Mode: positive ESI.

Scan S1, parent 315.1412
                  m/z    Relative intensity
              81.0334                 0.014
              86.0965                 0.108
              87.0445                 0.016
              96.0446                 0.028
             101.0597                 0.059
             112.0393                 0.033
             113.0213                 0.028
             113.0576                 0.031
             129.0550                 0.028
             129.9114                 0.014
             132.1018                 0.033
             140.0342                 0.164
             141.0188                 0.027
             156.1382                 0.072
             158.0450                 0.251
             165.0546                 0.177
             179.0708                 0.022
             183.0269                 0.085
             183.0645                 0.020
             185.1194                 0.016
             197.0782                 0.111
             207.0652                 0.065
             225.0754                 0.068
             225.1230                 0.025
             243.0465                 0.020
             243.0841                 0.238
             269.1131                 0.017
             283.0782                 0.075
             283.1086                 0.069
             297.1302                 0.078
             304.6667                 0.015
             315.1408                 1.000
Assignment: Precursor loses H2O to 297.1302. Low-mass fragments fit 140.0342 C6H6NO3+, 129.0550 C6H9O3+, 112.0393 C5H6NO2+, 101.0597 C5H9O2+, 96.0446 C5H6NO+, 87.0445 C4H7O2+, 86.0965 C5H12N+. Commonly read as 86.0965 (leucine or isoleucine immonium), though other structures fit. It comes off at 6.8 min.

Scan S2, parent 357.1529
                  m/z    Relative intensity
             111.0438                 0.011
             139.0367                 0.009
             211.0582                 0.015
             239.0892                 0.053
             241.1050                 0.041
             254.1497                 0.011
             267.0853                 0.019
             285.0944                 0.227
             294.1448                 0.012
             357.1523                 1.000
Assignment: Tentative composition C16H22N4NaO4+. Estimated probability 0.51. It comes off at 6.8 min.
Assigned peaks: 357.1523 precursor; 294.1448 C14H20N3O4+ loss of C2H2NNa; 285.0944 C12H14N4NaO3+ loss of C4H8O; 267.0853 C12H12N4NaO2+ loss of C4H10O2; 254.1497 C12H20N3O3+; 241.1050 C11H14N4NaO+; 239.0892 C11H12N4NaO+; 211.0582 C9H8N4NaO+; 139.0367 C5H8NaO3+; 111.0438 C6H7O2+
Structure candidates for C16H22N4O4 [M+Na]+, most likely first: CC(C)(CO)OC(=O)N1CCC(n2c(=O)[nH]c3ncccc32)CC1 (in silico) 7%; CCCNC(=O)c1nc2ccccc2n1NC(=O)OC(C)OCC 3%; something else 90%

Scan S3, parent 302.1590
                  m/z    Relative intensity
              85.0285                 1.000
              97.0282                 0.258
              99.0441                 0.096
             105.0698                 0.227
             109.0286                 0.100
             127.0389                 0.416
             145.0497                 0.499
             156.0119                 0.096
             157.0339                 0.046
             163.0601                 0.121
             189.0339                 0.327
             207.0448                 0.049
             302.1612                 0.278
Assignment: [M+NH4]+ of C14H20O6; probably Phenylethyl 2-Glucoside, OCC1OC(OCCc2ccccc2)C(O)C(O)C1O or a near isomer. Likely class: Organooxygen compounds. Estimated probability 0.89. It comes off at 6.9 min.
Assigned peaks: 302.1612 precursor; 163.0601 C6H11O5+; 145.0497 C6H9O4+; 127.0389 C6H7O3+; 109.0286 C6H5O2+; 105.0698 C8H9+; 99.0441 C5H7O2+; 97.0282 C5H5O2+; 85.0285 C4H5O2+
Structure candidates for C14H20O6 [M+NH4]+, most likely first: Phenylethyl 2-Glucoside, OCC1OC(OCCc2ccccc2)C(O)C(O)C1O 89%; something else 11%

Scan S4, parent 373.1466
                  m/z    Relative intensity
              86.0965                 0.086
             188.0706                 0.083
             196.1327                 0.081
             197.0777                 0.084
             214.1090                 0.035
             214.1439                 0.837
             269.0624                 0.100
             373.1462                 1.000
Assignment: Low-mass fragments fit 86.0965 C5H12N+. It comes off at 6.9 min.

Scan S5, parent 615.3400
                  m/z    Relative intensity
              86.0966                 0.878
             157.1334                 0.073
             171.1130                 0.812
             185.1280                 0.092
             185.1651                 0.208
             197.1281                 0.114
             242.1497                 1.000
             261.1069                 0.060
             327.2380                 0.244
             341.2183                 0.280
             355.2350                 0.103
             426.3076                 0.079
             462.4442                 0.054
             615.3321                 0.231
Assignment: Low-mass fragments fit 171.1130 C8H15N2O2+, 86.0966 C5H12N+. Commonly read as 86.0966 (leucine or isoleucine immonium), though other structures fit. It comes off at 6.9 min.

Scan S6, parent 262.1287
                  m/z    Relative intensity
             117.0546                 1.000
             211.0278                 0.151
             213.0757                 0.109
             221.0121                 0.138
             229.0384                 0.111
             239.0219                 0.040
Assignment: Likely formula C11H16O6 ([M+NH4]+, ion C11H20NO6+). Estimated probability 0.87. It comes off at 7.1 min.
Assigned peaks: 213.0757 C10H13O5+ loss of CH7NO; 117.0546 C5H9O3+

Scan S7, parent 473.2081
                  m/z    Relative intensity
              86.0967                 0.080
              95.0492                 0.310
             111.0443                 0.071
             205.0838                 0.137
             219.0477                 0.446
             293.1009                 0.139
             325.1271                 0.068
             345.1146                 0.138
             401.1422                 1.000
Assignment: Low-mass fragments fit 111.0443 C6H7O2+, 95.0492 C6H7O+, 86.0967 C5H12N+. It comes off at 7.1 min.

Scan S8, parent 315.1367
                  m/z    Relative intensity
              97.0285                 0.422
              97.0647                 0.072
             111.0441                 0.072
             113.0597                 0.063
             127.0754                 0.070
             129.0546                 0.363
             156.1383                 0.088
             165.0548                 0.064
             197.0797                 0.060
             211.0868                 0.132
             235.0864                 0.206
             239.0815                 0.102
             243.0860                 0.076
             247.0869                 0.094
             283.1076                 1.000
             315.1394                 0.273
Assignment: Low-mass fragments fit 156.1383 C9H18NO+, 127.0754 C7H11O2+, 113.0597 C6H9O2+, 111.0441 C6H7O2+, 97.0285 C5H5O2+. It comes off at 7.1 min.

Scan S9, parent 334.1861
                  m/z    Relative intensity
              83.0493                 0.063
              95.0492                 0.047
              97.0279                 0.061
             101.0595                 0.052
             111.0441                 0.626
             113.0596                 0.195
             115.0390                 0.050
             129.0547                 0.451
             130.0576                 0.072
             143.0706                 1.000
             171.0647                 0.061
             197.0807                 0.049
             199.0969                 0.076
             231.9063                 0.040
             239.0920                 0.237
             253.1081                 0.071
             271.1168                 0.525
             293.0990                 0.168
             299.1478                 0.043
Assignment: Likely formula C15H24O7 ([M+NH4]+, ion C15H28NO7+). Estimated probability 0.89. It comes off at 7.1 min.
Assigned peaks: 299.1478 C15H23O6+ loss of H2O + NH3; 271.1168 C13H19O6+ loss of C2H9NO; 253.1081 C13H17O5+ loss of C2H11NO2; 239.0920 C12H15O5+ loss of C3H13NO2; 199.0969 C10H15O4+; 171.0647 C8H11O4+; 143.0706 C7H11O3+; 129.0547 C6H9O3+; 115.0390 C5H7O3+; 113.0596 C6H9O2+; 111.0441 C6H7O2+; 101.0595 C5H9O2+; 97.0279 C5H5O2+; 95.0492 C6H7O+; 83.0493 C5H7O+

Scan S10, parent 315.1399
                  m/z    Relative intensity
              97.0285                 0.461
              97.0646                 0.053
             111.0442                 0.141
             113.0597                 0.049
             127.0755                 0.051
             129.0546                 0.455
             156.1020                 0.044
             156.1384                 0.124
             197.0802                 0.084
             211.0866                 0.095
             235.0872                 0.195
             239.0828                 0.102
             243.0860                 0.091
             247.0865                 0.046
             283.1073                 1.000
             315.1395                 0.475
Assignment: Low-mass fragments fit 127.0755 C7H11O2+, 111.0442 C6H7O2+, 97.0285 C5H5O2+. It comes off at 7.1 min.

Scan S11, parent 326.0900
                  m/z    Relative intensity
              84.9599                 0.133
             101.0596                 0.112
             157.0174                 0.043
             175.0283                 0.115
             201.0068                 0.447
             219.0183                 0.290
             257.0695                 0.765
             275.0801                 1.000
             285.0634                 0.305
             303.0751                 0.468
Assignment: Likely metal adduct ion. Estimated probability 0.82. It comes off at 7.1 min.

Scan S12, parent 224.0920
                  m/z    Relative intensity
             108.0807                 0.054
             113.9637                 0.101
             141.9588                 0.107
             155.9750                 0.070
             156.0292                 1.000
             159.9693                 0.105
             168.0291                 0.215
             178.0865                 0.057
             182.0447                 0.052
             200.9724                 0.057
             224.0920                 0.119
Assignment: The ion is C11H14NO4+. A better scan would help confirm this. Estimated probability 0.97. It comes off at 7.2 min.
Assigned peaks: 224.0920 precursor; 182.0447 C8H8NO4+ loss of C3H6; 178.0865 C10H12NO2+ loss of CH2O2; 168.0291 C7H6NO4+ loss of C4H8; 156.0292 C6H6NO4+ loss of C5H8; 108.0807 C7H10N+

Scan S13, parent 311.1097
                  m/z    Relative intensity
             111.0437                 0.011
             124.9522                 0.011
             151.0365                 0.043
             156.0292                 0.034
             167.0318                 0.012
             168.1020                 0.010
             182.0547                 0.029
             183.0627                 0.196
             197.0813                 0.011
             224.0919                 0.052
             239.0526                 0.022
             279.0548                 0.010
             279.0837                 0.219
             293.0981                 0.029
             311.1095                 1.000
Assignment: Tentative composition C13H20NaO7+. Possibly formed in the source. Estimated probability 0.79. It comes off at 7.2 min.
Assigned peaks: 311.1095 precursor; 293.0981 C13H18NaO6+ loss of H2O; 279.0837 C12H16NaO6+ loss of CH4O; 239.0526 C9H12NaO6+ loss of C4H8O; 197.0813 C10H13O4+; 183.0627 C7H12NaO4+; 167.0318 C6H8NaO4+; 151.0365 C6H8NaO3+; 111.0437 C6H7O2+

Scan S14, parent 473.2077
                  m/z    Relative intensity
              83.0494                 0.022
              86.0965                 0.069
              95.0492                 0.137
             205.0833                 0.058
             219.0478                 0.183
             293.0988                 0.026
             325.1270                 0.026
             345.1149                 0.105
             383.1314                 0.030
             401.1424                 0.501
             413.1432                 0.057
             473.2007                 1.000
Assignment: Low-mass fragments fit 95.0492 C6H7O+, 86.0965 C5H12N+. It comes off at 7.3 min.

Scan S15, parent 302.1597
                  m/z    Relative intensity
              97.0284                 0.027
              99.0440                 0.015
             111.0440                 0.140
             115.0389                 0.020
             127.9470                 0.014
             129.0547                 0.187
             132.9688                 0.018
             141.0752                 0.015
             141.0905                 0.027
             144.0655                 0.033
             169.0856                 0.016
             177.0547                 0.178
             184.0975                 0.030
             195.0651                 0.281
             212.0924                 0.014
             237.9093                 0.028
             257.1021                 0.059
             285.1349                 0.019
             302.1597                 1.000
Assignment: The ion is C14H24NO6+. This ion alone may not settle the call. It comes off at 7.3 min.

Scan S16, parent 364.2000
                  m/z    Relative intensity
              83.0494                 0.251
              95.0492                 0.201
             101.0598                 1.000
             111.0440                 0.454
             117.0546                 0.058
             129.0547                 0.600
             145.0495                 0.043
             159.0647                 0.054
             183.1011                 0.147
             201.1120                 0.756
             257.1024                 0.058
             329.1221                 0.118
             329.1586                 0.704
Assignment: Low-mass fragments fit 129.0547 C6H9O3+, 117.0546 C5H9O3+, 111.0440 C6H7O2+, 101.0598 C5H9O2+, 95.0492 C6H7O+, 83.0494 C5H7O+. It comes off at 7.4 min.

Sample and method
Organism or sample type: Serratia plymuthica
MS platform: Q-Exactive
Study design: Interaction between the fungus Fusarium culmorum and the bacterium Serratia plymuthica grown on PDA agar plates. Extracts from the interaction zone are compared with the monocultures and the medium alone using untargeted metabolomics.
Preparation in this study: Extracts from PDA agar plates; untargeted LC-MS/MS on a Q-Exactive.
Treatment: monoculture
Medium: PDA agar
Title: Fusarium - Serratia Interaction
Keywords: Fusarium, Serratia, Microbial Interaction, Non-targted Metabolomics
